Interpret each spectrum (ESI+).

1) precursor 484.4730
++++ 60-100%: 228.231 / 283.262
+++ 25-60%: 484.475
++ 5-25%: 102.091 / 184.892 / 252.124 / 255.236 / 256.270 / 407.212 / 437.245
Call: Ion formula probably C30H62NO3+. RT = 6.7 min

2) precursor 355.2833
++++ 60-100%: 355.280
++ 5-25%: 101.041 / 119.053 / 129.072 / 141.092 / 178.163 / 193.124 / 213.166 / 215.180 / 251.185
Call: No annotation. RT = 6.7 min

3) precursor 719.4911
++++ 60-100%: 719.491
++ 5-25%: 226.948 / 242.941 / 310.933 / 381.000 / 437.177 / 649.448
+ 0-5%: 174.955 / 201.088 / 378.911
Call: Unassigned. RT = 6.7 min

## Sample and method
Organism: Cutibacterium acnes
MS platform: maXis
Sample metadata: strain: Propionibacterium acnes HL063PA1; medium: reinforced clostridial medium with bile salts; method: polar C18 reverse phase, positive ESI, maXis Q-ToF; time: 72 h anaerobic incubation; extract: methanol; material: bacterial culture
Study: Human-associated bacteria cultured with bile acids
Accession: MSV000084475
